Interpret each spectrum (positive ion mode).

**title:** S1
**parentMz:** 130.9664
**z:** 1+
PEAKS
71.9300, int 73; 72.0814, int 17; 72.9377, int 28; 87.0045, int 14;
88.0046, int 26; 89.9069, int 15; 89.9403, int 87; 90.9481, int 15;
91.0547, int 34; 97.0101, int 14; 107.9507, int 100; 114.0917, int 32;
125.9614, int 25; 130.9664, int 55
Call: Likely iron adduct ion: FeC2H5NO2+. (p = 0.97). RT 13.9 min.

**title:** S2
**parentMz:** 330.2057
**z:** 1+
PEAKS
81.0342, int 10 = C5H5O+; 91.0546, int 16 = C7H7+; 92.0312, int 8; 93.0704, int 9 = C7H9+;
105.0702, int 20 = C8H9+; 114.0554, int 10 = C5H8NO2+; 119.0860, int 18 = C9H11+; 140.0707, int 45 = C7H10NO2+;
142.0867, int 19 = C7H12NO2+; 147.1166, int 17 = C11H15+; 168.0653, int 100 = C8H10NO3+; 184.0738, int 13;
222.1122, int 50 = C12H16NO3+; 330.2072, int 52 = precursor
Call: Best ion formula, uncertain: C20H28NO3+. (p = 0.80). RT 14.1 min.
Ranked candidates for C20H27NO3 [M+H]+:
  CC12CCC3C(CCC45OC4c4oncc4CC35C)C1CCC2O 0.10
  Trilostane, CC12CCC3C(CCC45OC4C(O)=C(C#N)CC35C)C1CCC2O 0.06
  [C-]#[N+]C1=C(O)C2OC23CCC2C4CCC(O)C4(C)CCC2C3(C)C1 0.04
  not listed 0.80

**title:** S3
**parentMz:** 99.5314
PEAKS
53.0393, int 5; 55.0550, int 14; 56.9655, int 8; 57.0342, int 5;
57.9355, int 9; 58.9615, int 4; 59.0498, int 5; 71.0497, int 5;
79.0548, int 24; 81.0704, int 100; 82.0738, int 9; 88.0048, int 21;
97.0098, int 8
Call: No annotation. RT 13.9 min.

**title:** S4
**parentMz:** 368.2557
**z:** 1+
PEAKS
60.0452, int 9 = C2H6NO+; 67.0551, int 12 = C5H7+; 69.0707, int 10 = C5H9+; 70.0661, int 6 = C4H8N+;
81.0706, int 19 = C6H9+; 83.0864, int 16 = C6H11+; 95.0861, int 29 = C7H11+; 97.1017, int 19 = C7H13+;
109.1018, int 12 = C8H13+; 184.0734, int 27 = C5H15NO4P+; 208.1122, int 6; 252.2684, int 100;
270.2780, int 35; 301.3392, int 6
Call: C17H39NO5P+; most likely C17H38NO5P as [M+H]+. No structure assigned. Class: Sphingolipids. (p = 0.97). RT 14.0 min.

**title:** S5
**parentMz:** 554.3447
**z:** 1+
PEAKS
58.0659, int 6 = C3H8N+; 59.0737, int 12; 60.0814, int 3; 86.0969, int 12 = C5H12N+;
104.1073, int 62 = C5H14NO+; 124.9999, int 3; 184.0733, int 100 = C5H15NO4P+; 222.0889, int 5 = C8H17NO4P+;
256.0938, int 4; 312.1221, int 10 = C11H23NO7P+
Call: Tentatively the lipid PC 18:0;O (C26H52NO9P, [M+H]+). (p = 0.91). RT 13.9 min.

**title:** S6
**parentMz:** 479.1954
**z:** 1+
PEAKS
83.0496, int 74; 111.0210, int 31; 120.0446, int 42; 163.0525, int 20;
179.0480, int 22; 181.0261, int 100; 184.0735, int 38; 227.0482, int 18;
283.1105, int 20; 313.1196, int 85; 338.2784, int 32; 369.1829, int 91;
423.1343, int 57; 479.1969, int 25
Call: Mass differences fit C4H8 to 423.1343. By mass alone: 83.0496 C5H7O+. RT 14.1 min.

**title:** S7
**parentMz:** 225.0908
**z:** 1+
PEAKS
105.0338, int 23 = C7H5O+; 165.0699, int 29 = C13H9+; 197.0962, int 100 = C14H13O+; 225.0910, int 16 = precursor
Call: Tentatively methyl 2-hydroxy-2,2-diphenylacetate, COC(=O)C(O)(c1ccccc1)c1ccccc1 (C15H14O3, [M+H-H2O]+). (p = 0.69). RT 13.9 min.
Ranked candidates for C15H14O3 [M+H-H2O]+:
  methyl 2-hydroxy-2,2-diphenylacetate, COC(=O)C(O)(c1ccccc1)c1ccccc1 0.69
  not listed 0.31

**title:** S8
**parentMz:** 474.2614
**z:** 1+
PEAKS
62.0607, int 36 = C2H8NO+; 67.0550, int 17 = C5H7+; 71.0501, int 18 = C4H7O+; 79.0550, int 16 = C6H7+;
81.0704, int 27 = C6H9+; 91.0550, int 20 = C7H7+; 95.0860, int 42 = C7H11+; 107.0862, int 16 = C8H11+;
119.0861, int 16 = C9H11+; 184.0731, int 37 = C5H15NO4P+; 302.2479, int 100 = C20H32NO+; 333.2424, int 45 = C21H33O3+;
410.3058, int 27; 442.3306, int 34
Call: Best ion formula, uncertain: C23H41NO7P+. Class: Glycerophospholipids. This scan alone may not settle the call. (p = 0.89). RT 14.2 min.

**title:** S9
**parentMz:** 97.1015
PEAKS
53.0393, int 6 = C4H5+; 55.0186, int 10; 55.0550, int 100 = C4H7+; 55.9352, int 18;
55.9461, int 7; 56.9656, int 15; 67.0550, int 5 = C5H7+; 69.0454, int 6;
69.0706, int 25 = C5H9+; 79.0548, int 22; 86.0067, int 6; 97.1013, int 4 = precursor
Call: Best ion formula, uncertain: C7H13+. This ion alone may not settle the call. (p = 0.88). RT 13.9 min.

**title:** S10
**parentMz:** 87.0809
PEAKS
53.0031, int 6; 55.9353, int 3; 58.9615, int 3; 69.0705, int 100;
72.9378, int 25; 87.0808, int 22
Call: Mass differences fit H2O to 69.0705. By mass alone: 69.0705 C5H9+. RT 13.9 min.

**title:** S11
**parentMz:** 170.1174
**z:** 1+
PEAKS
55.0550, int 100 = C4H7+; 56.0502, int 57 = C3H6N+; 56.0628, int 29; 81.0705, int 35 = C6H9+;
83.0498, int 29 = C5H7O+; 84.0449, int 20 = C4H6NO+; 86.0606, int 31 = C4H8NO+; 107.0859, int 55 = C8H11+;
122.1093, int 15; 123.1170, int 82; 125.0965, int 23 = C8H13O+; 128.9509, int 55;
146.9615, int 19; 170.1178, int 45 = precursor
Call: C9H16NO2+; most likely C9H15NO2 as [M+H]+. No structure assigned. (p = 0.79). RT 13.8 min.
Ranked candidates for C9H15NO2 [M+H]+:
  CC(C)=CCCC(C)=C[N+](=O)[O-] (in silico) 0.11
  not listed 0.89

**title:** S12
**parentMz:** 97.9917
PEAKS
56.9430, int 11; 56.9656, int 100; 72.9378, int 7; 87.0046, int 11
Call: Likely inorganic or metal-containing ion. (p = 0.80). RT 14.0 min.

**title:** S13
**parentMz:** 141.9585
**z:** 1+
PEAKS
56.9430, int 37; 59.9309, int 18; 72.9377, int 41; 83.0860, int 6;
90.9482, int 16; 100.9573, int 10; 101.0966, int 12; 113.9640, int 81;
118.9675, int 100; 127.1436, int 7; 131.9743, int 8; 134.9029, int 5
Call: Likely inorganic or metal-containing ion. (p = 0.80). RT 13.9 min.

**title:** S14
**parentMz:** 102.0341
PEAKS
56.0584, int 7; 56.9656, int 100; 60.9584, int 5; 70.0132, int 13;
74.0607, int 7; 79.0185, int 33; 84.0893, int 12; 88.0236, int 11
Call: Not annotated. RT 14.0 min.

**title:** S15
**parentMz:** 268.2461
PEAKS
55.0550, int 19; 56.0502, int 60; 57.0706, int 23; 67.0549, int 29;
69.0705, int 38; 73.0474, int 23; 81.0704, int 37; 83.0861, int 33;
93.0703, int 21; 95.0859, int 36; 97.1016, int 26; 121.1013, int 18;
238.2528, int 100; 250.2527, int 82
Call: By mass alone: 67.0549 C5H7+, 57.0706 C4H9+, 56.0502 C3H6N+, 55.0550 C4H7+. RT 14.2 min.

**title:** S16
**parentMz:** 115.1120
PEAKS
55.0550, int 100 = C4H7+; 55.9352, int 7; 59.0499, int 57 = C3H7O+; 69.0706, int 8 = C5H9+;
72.9377, int 23; 73.0653, int 4; 73.9382, int 19; 74.9314, int 7;
74.9381, int 26; 90.9481, int 11; 91.9487, int 10; 92.9485, int 12;
97.1012, int 5 = C7H13+; 115.1119, int 4 = precursor
Call: C7H15O+; most likely C7H14O as [M+H]+. No structure assigned. (p = 0.85). RT 14.1 min.
Ranked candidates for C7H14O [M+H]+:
  5-Methyl-2-hexanone, CC(=O)CCC(C)C 0.20
  Heptanal, CCCCCCC=O 0.09
  4-methyl-2-hexanone, CCC(C)CC(C)=O 0.06
  3-Heptanone, CCCCC(=O)CC 0.05
  5-Methylhexan-3-one, CCC(=O)CC(C)C 0.03
  not listed 0.57

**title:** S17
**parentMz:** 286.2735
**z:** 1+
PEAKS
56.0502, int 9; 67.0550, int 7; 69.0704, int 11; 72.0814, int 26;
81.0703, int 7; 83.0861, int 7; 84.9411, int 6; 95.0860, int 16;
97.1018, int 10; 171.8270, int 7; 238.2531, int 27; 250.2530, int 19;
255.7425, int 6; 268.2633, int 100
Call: C17H36NO2+; most likely C17H35NO2 as [M+H]+. No structure assigned. RT 14.1 min.

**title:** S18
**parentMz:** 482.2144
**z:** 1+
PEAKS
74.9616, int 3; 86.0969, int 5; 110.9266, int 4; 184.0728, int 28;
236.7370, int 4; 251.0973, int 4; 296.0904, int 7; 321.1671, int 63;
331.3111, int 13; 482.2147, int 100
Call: By mass alone: 86.0969 C5H12N+. RT 14.1 min.

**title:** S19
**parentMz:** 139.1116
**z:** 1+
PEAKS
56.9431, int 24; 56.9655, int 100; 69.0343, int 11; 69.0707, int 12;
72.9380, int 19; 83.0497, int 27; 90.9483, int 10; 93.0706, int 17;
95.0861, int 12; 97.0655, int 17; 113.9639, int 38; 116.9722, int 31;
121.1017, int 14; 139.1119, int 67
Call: Composition C9H15O+; not identified further. Some main peaks are unassigned, so the spectrum may be mixed. RT 13.8 min.

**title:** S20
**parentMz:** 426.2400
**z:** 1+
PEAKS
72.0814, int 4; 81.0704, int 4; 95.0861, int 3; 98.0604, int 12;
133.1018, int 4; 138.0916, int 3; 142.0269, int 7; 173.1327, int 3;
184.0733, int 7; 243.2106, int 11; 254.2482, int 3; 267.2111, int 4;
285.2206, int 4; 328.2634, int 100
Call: Best ion formula, uncertain: C22H37NO5P+. RT 14.0 min.

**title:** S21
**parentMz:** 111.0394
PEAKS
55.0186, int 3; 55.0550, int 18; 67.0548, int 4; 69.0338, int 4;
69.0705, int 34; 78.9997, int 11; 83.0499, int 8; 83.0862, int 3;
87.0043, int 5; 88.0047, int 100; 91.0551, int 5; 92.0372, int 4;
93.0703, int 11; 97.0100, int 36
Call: No annotation. RT 14.0 min.

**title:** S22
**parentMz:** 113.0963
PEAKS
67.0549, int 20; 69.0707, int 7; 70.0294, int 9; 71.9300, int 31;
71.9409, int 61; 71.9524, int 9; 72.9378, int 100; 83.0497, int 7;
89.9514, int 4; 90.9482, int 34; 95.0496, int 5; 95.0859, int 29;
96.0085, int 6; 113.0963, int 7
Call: Best ion formula, uncertain: C7H13O+. Some main peaks are unassigned, so the spectrum may be mixed. RT 14.0 min.

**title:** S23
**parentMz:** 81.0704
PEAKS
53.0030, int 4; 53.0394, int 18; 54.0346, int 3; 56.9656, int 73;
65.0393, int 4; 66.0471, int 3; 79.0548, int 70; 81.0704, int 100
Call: Mass differences fit C2H4 to 53.0394. By mass alone: 79.0548 C6H7+, 65.0393 C5H5+. RT 14.0 min.

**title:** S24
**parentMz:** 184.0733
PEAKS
60.0815, int 9 = C3H10N+; 76.0584, int 2; 86.0969, int 34 = C5H12N+; 125.0000, int 26 = C2H6O4P+;
142.9616, int 2; 184.0733, int 100 = precursor
Call: Composition C5H15NO4P+; not identified further. (p = 1.00). RT 14.0 min.
Ranked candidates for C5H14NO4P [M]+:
  Phosphocholine, C[N+](C)(C)CCOP(=O)([O-])O 0.48
  not listed 0.52

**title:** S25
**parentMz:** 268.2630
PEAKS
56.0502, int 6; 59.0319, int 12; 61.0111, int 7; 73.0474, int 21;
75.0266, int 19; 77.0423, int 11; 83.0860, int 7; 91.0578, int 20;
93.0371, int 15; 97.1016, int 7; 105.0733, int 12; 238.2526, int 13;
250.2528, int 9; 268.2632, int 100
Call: Best ion formula, uncertain: C17H34NO+. RT 14.1 min.

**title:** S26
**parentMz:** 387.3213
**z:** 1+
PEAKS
70.0658, int 22 = C4H8N+; 115.0868, int 100 = C5H11N2O+; 116.0707, int 11 = C5H10NO2+; 133.0974, int 4;
184.0726, int 3
Call: [M+H]+ of C21H42N2O4; a weak lead is 3-hydroxyhexadecanoyl ornithine, CCCCCCCCCCCCCC(O)CC(=O)NC(CCCN)C(=O)O or something close to it. Class: Carboxylic acids and derivatives. (p = 0.56). RT 14.1 min.
Ranked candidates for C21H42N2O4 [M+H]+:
  3-hydroxyhexadecanoyl ornithine, CCCCCCCCCCCCCC(O)CC(=O)NC(CCCN)C(=O)O 0.56
  not listed 0.44

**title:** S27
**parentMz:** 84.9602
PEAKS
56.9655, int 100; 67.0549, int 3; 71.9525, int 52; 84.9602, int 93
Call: Likely inorganic or metal-containing ion. (p = 0.80). RT 14.2 min.

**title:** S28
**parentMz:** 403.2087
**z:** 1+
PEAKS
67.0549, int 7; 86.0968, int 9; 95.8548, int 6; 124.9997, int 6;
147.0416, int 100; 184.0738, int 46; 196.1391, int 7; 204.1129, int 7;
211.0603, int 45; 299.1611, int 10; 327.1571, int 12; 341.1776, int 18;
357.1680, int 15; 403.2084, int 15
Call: Mass differences fit C2H6O to 357.1680. By mass alone: 86.0968 C5H12N+, 67.0549 C5H7+. RT 14.1 min.

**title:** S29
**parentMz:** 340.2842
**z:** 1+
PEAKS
69.0705, int 23 = C5H9+; 95.0858, int 22 = C7H11+; 99.0443, int 19 = C5H7O2+; 119.0857, int 17 = C9H11+;
133.1014, int 21 = C10H13+; 161.0962, int 18 = C11H13O+; 179.1069, int 51 = C11H15O2+; 193.1221, int 20;
231.2104, int 29; 245.2269, int 34 = C18H29+; 249.2215, int 20 = C17H29O+; 263.2362, int 39;
273.2213, int 20 = C19H29O+; 291.2318, int 100
Call: Composition C20H38NO3+; not identified further. (p = 0.99). RT 14.0 min.

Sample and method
Species: Caenorhabditis elegans
Acquired on: Q Exactive HF
Sample: genotype: wild type (N2); material: worm body (endo-metabolome); method: MS2 acquisition: top5
Title: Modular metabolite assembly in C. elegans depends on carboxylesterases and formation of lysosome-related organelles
Tags: metabolomics, C. elegans, carboxylesterase, biosynthesis, Lysosome related organelles, Gut granules
